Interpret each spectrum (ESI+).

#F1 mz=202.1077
60.0449:159 86.0966:121 93.0701:141[C7H9+] 102.0552:205 109.0651:206[C7H9O+ (loss of C2H7NO3)] 111.0445:134[C6H7O2+ (loss of C3H9NO2)] 121.0650:370[C8H9O+ (loss of CH7NO3)] 123.0809:154[C8H11O+ (loss of CH5NO3)] 125.0600:564[C7H9O2+ (loss of C2H7NO2)] 132.9700:117 139.0756:230[C8H11O2+ (loss of CH5NO2)] 149.0599:449[C9H9O2+ (loss of 2 H2O + NH3)] 156.1021:214[C8H14NO2+ (loss of CH2O2)] 167.0704:632[C9H11O3+ (loss of H2O + NH3)] 169.0864:205 179.9913:135 185.0812:999[C9H13O4+ (loss of NH3)] 202.1084:203[C9H16NO4+ precursor]
-> The ion is C9H16NO4+. This scan alone may not settle the call. Confidence 0.97. Eluted at 1.1 min.

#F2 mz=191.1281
57.0340:148[C3H5O+] 59.0496:999[C3H7O+] 69.0702:65[C5H9+] 75.0441:92[C3H7O2+] 87.0442:46[C4H7O2+] 97.0649:229[C6H9O+ (loss of C3H10O3)] 110.0089:49 111.0809:46[C7H11O+ (loss of C2H8O3)] 114.0915:185 115.0756:288[C6H11O2+ (loss of C3H8O2)] 116.9663:135 128.0196:143 133.0648:56 134.0601:52 135.0805:50 139.9824:156 146.0603:109 167.9771:216
-> C9H19O4+; most likely C9H18O4 as [M+H]+. No structure assigned. Confidence 0.81. Eluted at 1.9 min.

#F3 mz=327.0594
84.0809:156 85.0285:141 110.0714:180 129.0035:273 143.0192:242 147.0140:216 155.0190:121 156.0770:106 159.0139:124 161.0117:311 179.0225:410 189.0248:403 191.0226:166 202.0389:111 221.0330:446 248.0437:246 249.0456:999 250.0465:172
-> Low-mass fragments fit 156.0770 C6H10N3O2+, 110.0714 C5H8N3+, 85.0285 C4H5O2+, 84.0809 C5H10N+. Possible markers: 110.0714 (histidine immonium), 84.0809 (lysine or pipecolate immonium). Formula: undetermined. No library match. Eluted at 0.3 min.

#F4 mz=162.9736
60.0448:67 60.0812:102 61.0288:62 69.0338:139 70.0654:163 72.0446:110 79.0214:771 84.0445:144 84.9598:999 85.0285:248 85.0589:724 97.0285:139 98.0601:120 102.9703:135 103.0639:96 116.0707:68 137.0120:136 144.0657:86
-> Formula: undetermined. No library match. Eluted at 0.3 min.

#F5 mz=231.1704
69.0702:39 72.0810:21 74.0603:20 85.0285:14 86.0965:999[C5H12N+] 87.0998:59 118.0864:24 132.0294:26 185.0926:11 185.1653:17 186.1129:10 188.1186:15 215.0941:11 231.1702:58[C11H23N2O3+ precursor]
-> Tentatively H-Ile-Val-OH, CCC(C)C(N)C(=O)NC(C(=O)O)C(C)C or a related isomer (C11H22N2O3, [M+H]+). Class: Carboxylic acids and derivatives. Confidence 0.52. Eluted at 0.7 min.
Structure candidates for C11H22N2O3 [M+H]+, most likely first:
- 0.52 H-Ile-Val-OH, CCC(C)C(N)C(=O)NC(C(=O)O)C(C)C
- 0.06 Leucylvaline, CC(C)CC(N)C(=O)NC(C(=O)O)C(C)C
- 0.42 other

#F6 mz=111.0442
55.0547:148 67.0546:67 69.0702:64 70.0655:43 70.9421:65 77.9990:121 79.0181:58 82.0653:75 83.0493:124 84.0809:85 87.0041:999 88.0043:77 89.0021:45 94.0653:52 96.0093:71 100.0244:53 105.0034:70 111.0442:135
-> C6H7O2+; most likely C6H6O2 as [M+H]+. No structure assigned. Some main peaks are unassigned, so the spectrum may be mixed. Eluted at 0.9 min.

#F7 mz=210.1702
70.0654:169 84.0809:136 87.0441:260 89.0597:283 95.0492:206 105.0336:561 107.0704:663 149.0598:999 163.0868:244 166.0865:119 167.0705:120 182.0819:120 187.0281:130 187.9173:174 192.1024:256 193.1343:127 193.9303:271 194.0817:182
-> Low-mass fragments fit 107.0704 C4H11O3+. Formula: undetermined. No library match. Eluted at 0.8 min.

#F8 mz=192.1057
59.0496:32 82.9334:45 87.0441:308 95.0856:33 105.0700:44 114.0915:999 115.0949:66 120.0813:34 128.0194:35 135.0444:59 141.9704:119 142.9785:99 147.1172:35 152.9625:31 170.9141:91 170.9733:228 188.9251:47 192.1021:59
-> Low-mass fragments fit 114.0915 C6H12NO+, 87.0441 C4H7O2+. Tentative formulas, best first: C8H18NO2S+ 0.29. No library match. Eluted at 1.2 min.

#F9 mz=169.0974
69.0450:66[C3H5N2+] 84.0445:68[C4H6NO+ (loss of C4H7NO)] 87.0441:40[C4H7O2+ (loss of C4H6N2)] 89.0597:999 90.0631:91 107.0704:51 109.0762:54[C6H9N2+ (loss of C2H4O2)] 123.0918:40 124.0760:43[C7H10NO+ (loss of CH3NO)] 125.0712:41[C6H9N2O+ (loss of C2H4O)] 133.0862:96 137.0713:45[C7H9N2O+ (loss of CH4O)] 151.0869:276[C8H11N2O+ (loss of H2O)] 151.0965:392 152.0708:43[C8H10NO2+ (loss of NH3)] 152.1001:53 153.0660:83[C7H9N2O2+ (loss of CH4)] 169.0973:446[C8H13N2O2+ precursor]
-> C8H13N2O2+; most likely C8H12N2O2 as [M+H]+. No structure assigned. Confidence 0.71. Eluted at 0.4 min.

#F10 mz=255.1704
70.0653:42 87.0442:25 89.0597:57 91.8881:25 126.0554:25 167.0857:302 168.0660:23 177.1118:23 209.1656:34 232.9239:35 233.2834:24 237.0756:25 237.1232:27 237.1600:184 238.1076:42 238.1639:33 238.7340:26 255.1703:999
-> Ion formula probably C13H23N2O3+. Eluted at 1.5 min.

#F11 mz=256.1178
70.0655:56[C4H8N+] 85.0649:68[C5H9O+] 100.0758:42[C5H10NO+] 126.0552:143[C6H8NO2+] 164.0706:52[C9H10NO2+ (loss of C3H8O3)] 167.0859:55 182.0815:42[C9H12NO3+ (loss of C3H6O2)] 192.0659:120[C10H10NO3+ (loss of C2H8O2)] 192.1023:122[C11H14NO2+ (loss of CH2O2 + H2O)] 195.1134:39 210.1128:392[C11H16NO3+ (loss of CH2O2)] 211.1165:47 237.1234:68 238.0710:78 238.1187:44 239.1021:45 239.1390:51 256.1180:999[C12H18NO5+ precursor]
-> C12H18NO5+; most likely C12H17NO5 as [M+H]+. No structure assigned. Confidence 0.76. Eluted at 0.5 min.

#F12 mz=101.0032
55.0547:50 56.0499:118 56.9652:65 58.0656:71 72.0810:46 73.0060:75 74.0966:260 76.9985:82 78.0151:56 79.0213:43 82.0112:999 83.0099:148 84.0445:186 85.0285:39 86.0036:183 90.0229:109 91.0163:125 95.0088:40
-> Formula: undetermined. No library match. Eluted at 0.3 min.

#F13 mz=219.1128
85.0648:50[C5H9O+] 87.0441:521[C4H7O2+] 90.9767:85 97.0648:74[C6H9O+] 125.0600:88[C7H9O2+ (loss of C5H6N2)] 137.0460:41 141.0916:46[C8H13O2+ (loss of C4H2N2)] 154.1228:71 154.9418:62 155.1067:44 165.0910:52[C10H13O2+ (loss of C2H2N2)] 167.1068:58 172.1332:87 172.9430:82 172.9525:82 202.1443:41 204.0896:206[C11H12N2O2+•] 219.1128:999[C12H15N2O2+ precursor]
-> C12H15N2O2+; most likely C12H14N2O2 as [M+H]+. No structure assigned. Confidence 0.84. Eluted at 1.3 min.

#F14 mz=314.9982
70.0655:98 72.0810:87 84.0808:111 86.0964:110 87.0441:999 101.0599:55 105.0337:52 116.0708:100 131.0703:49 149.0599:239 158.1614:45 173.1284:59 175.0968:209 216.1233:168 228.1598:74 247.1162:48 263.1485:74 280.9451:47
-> Low-mass fragments fit 101.0599 C5H9O2+, 87.0441 C4H7O2+, 86.0964 C5H12N+, 84.0808 C5H10N+, 72.0810 C4H10N+, 70.0655 C4H8N+. Formula: undetermined. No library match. Eluted at 1.5 min.

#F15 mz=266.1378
70.0654:57[C4H8N+] 74.0602:108[C3H8NO+] 96.1085:43 101.0597:72[C5H9O2+] 122.0714:120 146.0930:74 163.0390:108[C9H7O3+] 166.0865:63[C9H12NO2+] 176.1070:50[C11H14NO+ (loss of C3H6O3)] 202.1220:47[C13H16NO+ (loss of CH2O2 + H2O)] 203.8472:43 204.1018:60[C12H14NO2+ (loss of C2H6O2)] 207.0655:999[C11H11O4+ (loss of C3H9N)] 208.0689:118 220.1340:44[C13H18NO2+ (loss of CH2O2)] 220.8826:57 222.1126:72[C12H16NO3+ (loss of C2H4O)] 266.1389:227[C14H20NO4+ precursor]
-> C14H20NO4+; most likely C14H20NO4 as [M]+. No structure assigned. Confidence 0.83. Eluted at 1.2 min.
Structure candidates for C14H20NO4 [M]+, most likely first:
- 0.31 Caffeoylcholine, C[N+](C)(C)CCOC(=O)C=Cc1ccc(O)c(O)c1
- 0.69 other

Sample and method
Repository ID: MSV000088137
